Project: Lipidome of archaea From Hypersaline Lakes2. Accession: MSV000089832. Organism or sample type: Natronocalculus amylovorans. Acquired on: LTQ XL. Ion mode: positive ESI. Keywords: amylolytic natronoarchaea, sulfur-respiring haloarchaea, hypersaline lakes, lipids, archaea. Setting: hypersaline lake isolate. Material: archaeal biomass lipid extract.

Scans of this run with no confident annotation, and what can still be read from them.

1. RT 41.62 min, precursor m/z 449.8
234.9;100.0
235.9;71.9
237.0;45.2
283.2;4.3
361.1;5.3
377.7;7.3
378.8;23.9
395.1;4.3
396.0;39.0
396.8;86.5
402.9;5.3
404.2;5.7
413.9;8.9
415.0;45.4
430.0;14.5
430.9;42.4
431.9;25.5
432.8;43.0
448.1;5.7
Reads as inorganic or metal-containing ion. (p = 0.65)

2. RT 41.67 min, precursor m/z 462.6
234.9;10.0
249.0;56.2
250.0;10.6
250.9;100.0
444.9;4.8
Reads as inorganic or metal-containing ion. (p = 0.65)

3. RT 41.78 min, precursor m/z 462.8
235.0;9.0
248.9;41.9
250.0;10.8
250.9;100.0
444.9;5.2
Reads as inorganic or metal-containing ion. (p = 0.65)

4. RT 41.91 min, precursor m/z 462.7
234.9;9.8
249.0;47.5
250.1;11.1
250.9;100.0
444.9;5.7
Reads as inorganic or metal-containing ion. (p = 0.65)

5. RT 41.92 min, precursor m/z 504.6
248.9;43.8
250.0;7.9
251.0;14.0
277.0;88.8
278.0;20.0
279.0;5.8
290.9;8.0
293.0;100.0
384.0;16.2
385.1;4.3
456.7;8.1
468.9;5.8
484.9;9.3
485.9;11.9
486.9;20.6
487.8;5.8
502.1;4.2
Reads as inorganic or metal-containing ion. (p = 0.65)

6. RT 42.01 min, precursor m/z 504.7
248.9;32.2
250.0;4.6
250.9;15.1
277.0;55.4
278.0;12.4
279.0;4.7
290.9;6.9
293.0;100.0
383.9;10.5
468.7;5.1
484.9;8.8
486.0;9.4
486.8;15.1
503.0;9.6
Reads as inorganic or metal-containing ion. (p = 0.65)

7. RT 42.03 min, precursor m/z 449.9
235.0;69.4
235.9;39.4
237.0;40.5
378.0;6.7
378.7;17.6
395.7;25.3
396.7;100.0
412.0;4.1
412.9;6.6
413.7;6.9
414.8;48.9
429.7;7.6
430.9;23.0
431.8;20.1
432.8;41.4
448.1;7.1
Reads as inorganic or metal-containing ion. (p = 0.65)

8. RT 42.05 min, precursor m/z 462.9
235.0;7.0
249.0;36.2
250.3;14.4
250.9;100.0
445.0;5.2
Reads as inorganic or metal-containing ion. (p = 0.65)
